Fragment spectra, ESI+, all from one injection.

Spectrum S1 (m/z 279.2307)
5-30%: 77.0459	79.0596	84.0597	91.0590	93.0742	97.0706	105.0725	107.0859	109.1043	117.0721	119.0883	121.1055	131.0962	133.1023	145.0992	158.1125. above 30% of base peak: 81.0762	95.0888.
The ion is C18H31O2+. Some main peaks are unassigned, so the spectrum may be mixed. Retention time: 477 s.

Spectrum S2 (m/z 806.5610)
below 5%: 126.0608	133.0880	150.1414	161.1333 [C12H17+]	208.0987 [C11H14NO3+]	484.2986	491.2936 [C28H44O5P+]	525.3763	601.5147. 5-30%: 135.0050	146.9841 [C4H4O4P+]	177.0581	346.2720	455.3391	483.3774	485.3600	806.5648 [precursor]. above 30% of base peak: 184.0739 [C5H15NO4P+].
Ion C46H81NO8P+, likely [M+H]+ of C46H80NO8P; structure open. Likely class: Glycerophospholipids. Confidence 0.75. Retention time: 450 s.

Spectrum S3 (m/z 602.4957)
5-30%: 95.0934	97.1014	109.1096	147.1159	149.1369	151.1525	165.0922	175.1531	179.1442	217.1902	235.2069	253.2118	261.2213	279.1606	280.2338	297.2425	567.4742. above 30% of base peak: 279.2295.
Best ion formula, uncertain: C34H68NO7+. Retention time: 456 s.

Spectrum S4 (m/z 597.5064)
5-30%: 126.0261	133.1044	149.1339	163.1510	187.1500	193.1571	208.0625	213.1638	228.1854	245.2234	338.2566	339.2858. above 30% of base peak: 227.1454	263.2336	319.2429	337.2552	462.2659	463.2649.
The ion is C36H69O6+. This scan alone may not settle the call. Some main peaks are unassigned, so the spectrum may be mixed. Retention time: 416 s.

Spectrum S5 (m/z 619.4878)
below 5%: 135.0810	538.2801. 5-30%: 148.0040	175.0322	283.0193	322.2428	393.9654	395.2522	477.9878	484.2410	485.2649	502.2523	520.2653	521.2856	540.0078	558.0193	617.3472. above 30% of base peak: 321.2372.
Best ion formula, uncertain: C36H68NaO6+. This scan alone may not settle the call. Retention time: 459 s.

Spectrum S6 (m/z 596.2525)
5-30%: 126.0221 [C2H8NO3S+]	155.0092	159.1178 [C12H15+]	185.1307	199.1477 [C15H19+]	209.1295	227.1454 [C13H23OS+]	253.1612 [C15H25OS+]	319.2408 [C24H31+]	335.2342	338.2607 [C24H34O+•]	389.3051 [C25H41O3+]	463.2697 [C23H43O7S+]	464.2620	478.2575. above 30% of base peak: 208.0632 [C7H14NO4S+]	337.2514 [C24H33O+]	462.2631.
[M+H]+ of C26H45NO10S2; a weak lead is 3-Sulfocholyltaurine, CC(CCC(=O)NCCS(=O)(=O)O)C1CCC2C3C(O)CC4CC(OS(=O)(=O)O)CCC4(C)C3CC(O)C12C or something close to it. Likely class: Steroids and steroid derivatives. Confidence 0.52. Retention time: 413 s.
Candidates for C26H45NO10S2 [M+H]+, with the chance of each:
3-Sulfocholyltaurine, CC(CCC(=O)NCCS(=O)(=O)O)C1CCC2C3C(O)CC4CC(OS(=O)(=O)O)CCC4(C)C3CC(O)C12C: 40%
CC(CCC(=O)NCCS(=O)(=O)O)C1CCC2C3C(OS(=O)(=O)O)CC4CC(O)CCC4(C)C3CC(O)C12C: 13%
CC(CCC(=O)NCCS(=O)(=O)O)C1CCC2C3C(OS(=O)(=O)O)C(O)C4CC(O)CCC4(C)C3CCC12C: 6%
none of these: 41%

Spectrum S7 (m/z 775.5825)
5-30%: 147.1235	184.0755	292.3079	301.1330	337.1108	343.2187	344.1884	349.1599	354.2820	385.2716	400.2897	401.2826	417.2921	433.3483 [C31H45O+]	475.2584	513.2823	637.5582. above 30% of base peak: 399.2857 [C24H40NaO3+].
Best ion formula, uncertain: C48H80NaO6+. Confidence 0.61. Retention time: 434 s.

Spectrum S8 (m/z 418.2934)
5-30%: 95.0878	105.0749	123.0826	124.0870	133.1053	135.1198	151.1183	152.0830	161.1351	165.0942	175.0739	177.0948	192.1122	203.1086 [C13H15O2+]	205.1225 [C13H17O2+]	229.1190. above 30% of base peak: 151.0762 [C9H11O2+]	191.1073 [C12H15O2+].
Ion C25H40NO4+, likely [M+NH4]+ of C25H36O4; structure open. Confidence 0.79. Retention time: 439 s.

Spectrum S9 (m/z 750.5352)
5-30%: 89.0649	105.0771	133.0900	146.9860	147.1039	177.1147	191.1272 [C9H19O4+]	201.1611	205.1438 [C10H21O4+]	279.2679 [C19H35O+]	361.2648	364.2623	386.2727	570.5183	609.5156	750.5301. above 30% of base peak: 184.0746	385.2711 [C18H42O6P+].
Best ion formula, uncertain: C43H77NO7P+. Confidence 0.65. Retention time: 511 s.

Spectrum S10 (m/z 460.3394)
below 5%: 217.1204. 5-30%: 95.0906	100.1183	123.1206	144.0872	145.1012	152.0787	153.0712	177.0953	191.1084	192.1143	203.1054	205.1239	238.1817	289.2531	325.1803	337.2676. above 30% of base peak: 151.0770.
The ion is C28H46NO4+. Some main peaks are unassigned, so the spectrum may be mixed. Retention time: 486 s.

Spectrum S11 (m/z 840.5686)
below 5%: 151.0982	159.0721	325.2223 [C15H33O7+]	433.2440	497.2613	505.2924	544.4131	546.3126. 5-30%: 104.1091	105.1047	133.0892	184.0699	271.0771 [C19H11O2+]	393.2589	485.2658	486.2600	545.3455. above 30% of base peak: 544.3364.
Tentatively the lipid PC 36:2;O2 (C44H84NO10P, [M+Na]+). Another ion of the same compound would help confirm this. Confidence 0.63. Retention time: 409 s.

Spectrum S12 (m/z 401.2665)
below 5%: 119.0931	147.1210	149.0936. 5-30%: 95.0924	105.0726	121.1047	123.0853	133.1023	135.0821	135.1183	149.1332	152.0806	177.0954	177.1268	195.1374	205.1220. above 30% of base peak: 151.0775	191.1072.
The ion is C25H37O4+. This scan alone may not settle the call. Some main peaks are unassigned, so the spectrum may be mixed. Retention time: 439 s.

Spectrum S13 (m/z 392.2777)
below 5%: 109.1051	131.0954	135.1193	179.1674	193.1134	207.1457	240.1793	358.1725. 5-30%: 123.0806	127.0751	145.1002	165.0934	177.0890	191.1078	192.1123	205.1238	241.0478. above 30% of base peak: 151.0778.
The ion is C23H38NO4+. Some main peaks are unassigned, so the spectrum may be mixed. Retention time: 420 s.

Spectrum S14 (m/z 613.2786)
5-30%: 208.0623 [C10H10NO4+]	213.1631 [C16H21+]	227.1405 [C11H19N2O3+]	241.1927 [C13H25N2O2+]	301.2154 [C20H29O2+]	320.2442	335.2353	338.2571	411.2547	460.2529	463.2715 [C23H43O7S+]	464.2640 [C25H38NO7+]	480.2687	536.2657 [C25H44O10S+•]. above 30% of base peak: 319.2231	337.2518	462.2627	478.2644.
Best ion formula, uncertain: C26H49N2O10S2+. Confidence 0.58. Retention time: 408 s.
Candidates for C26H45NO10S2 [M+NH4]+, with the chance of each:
3-Sulfocholyltaurine, CC(CCC(=O)NCCS(=O)(=O)O)C1CCC2C3C(O)CC4CC(OS(=O)(=O)O)CCC4(C)C3CC(O)C12C: 19%
none of these: 81%

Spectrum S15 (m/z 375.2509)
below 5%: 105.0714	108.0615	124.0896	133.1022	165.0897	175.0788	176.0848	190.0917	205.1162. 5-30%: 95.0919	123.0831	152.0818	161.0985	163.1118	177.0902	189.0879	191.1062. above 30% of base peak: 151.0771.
Best ion formula, uncertain: C23H35O4+. This scan alone may not settle the call. Some main peaks are unassigned, so the spectrum may be mixed. Retention time: 418 s.

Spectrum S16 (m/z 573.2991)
5-30%: 95.0909	98.9847 [H4O4P+]	145.1077	147.0448 [C9H7O2+]	173.1347	223.1986	235.1289	239.2347	262.1207	314.2810	385.2702 [C18H42O6P+]	393.2379 [C19H38O6P+]	415.2719 [C22H39O7+]	459.2619 [C23H39O9+]	480.3309	570.4458. above 30% of base peak: 155.0117	313.2727 [C19H37O3+].
Probably LPI 16:0, C25H49O12P, as [M+H]+. Confidence 0.75. Retention time: 397 s.

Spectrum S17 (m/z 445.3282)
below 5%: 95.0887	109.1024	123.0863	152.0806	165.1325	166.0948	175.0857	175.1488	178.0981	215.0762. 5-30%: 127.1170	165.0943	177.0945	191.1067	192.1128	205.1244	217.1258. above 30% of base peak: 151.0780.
Best ion formula, uncertain: C28H45O4+. This scan alone may not settle the call. Some main peaks are unassigned, so the spectrum may be mixed. Retention time: 441 s.

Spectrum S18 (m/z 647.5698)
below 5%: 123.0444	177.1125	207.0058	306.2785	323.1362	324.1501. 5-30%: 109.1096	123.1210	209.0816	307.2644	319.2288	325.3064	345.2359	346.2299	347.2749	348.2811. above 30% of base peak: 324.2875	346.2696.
Best ion formula, uncertain: C40H75N2O4+. This scan alone may not settle the call. Some main peaks are unassigned, so the spectrum may be mixed. Retention time: 444 s.

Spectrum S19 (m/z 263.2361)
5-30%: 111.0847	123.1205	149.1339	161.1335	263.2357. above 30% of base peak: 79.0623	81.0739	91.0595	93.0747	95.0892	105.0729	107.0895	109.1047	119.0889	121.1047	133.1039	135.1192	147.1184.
The ion is C18H31O+. Some main peaks are unassigned, so the spectrum may be mixed. Retention time: 416 s.

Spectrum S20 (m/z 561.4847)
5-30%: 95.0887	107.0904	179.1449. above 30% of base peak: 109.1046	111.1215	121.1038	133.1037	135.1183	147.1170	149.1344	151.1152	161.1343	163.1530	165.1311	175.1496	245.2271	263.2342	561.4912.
The ion is C36H65O4+. This scan alone may not settle the call. Some main peaks are unassigned, so the spectrum may be mixed. Retention time: 504 s.

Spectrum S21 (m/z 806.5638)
5-30%: 86.1023	379.2820 [C23H39O4+]	599.4949	601.5141	619.4720 [C34H68O7P+]	622.4891	624.5026	745.4719	746.4771	748.4986	749.4999. above 30% of base peak: 146.9847 [C4H4O4P+]	184.0740 [C5H15NO4P+]	621.4814	623.4995	747.4880	804.5473	806.5646 [precursor].
Ion C46H81NO8P+, likely [M+H]+ of C46H80NO8P; structure open. Likely class: Glycerophospholipids. This scan alone may not settle the call. Confidence 0.77. Retention time: 504 s.

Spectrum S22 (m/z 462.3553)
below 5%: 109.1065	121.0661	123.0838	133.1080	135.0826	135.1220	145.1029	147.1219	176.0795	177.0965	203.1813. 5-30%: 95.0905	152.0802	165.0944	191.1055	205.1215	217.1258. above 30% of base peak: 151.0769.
Best ion formula, uncertain: C28H48NO4+. This scan alone may not settle the call. Some main peaks are unassigned, so the spectrum may be mixed. Retention time: 441 s.

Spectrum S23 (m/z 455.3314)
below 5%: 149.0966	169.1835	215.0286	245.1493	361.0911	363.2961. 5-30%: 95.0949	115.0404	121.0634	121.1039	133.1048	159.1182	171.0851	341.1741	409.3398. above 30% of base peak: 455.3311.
The ion is C24H48NaO6+. This scan alone may not settle the call. Retention time: 441 s.

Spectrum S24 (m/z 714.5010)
5-30%: 87.0503	145.9989	146.9871	147.1016 [C7H15O3+]	173.1055	175.1351 [C12H17N+•]	191.1317 [C12H17NO+•]	199.0959 [C10H15O4+]	237.2216 [C16H29O+]	249.1734	263.2331	306.2740	307.1168	571.5401	575.5060 [C37H67O4+]	576.5061	712.5259. above 30% of base peak: 184.0728 [C5H15NO4P+].
Ion C39H73NO8P+, likely [M+H]+ of C39H72NO8P; structure open. Likely class: Glycerophospholipids. Confidence 0.75. Retention time: 512 s.

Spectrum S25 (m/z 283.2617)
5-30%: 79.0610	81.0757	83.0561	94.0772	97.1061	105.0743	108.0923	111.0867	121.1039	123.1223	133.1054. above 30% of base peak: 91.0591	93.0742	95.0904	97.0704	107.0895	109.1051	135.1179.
Ion C18H35O2+, likely [M+H]+ of C18H34O2; structure open. Some main peaks are unassigned, so the spectrum may be mixed. Retention time: 446 s.

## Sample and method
Sample origin: Mus musculus
Mass spectrometer: maXis 4G
This injection: treatment: glycocholic acid gavage; extract: methanol-water (7:3); material: feces
Dataset: Bile acids gavage experiment
Tags: bile acids, mice
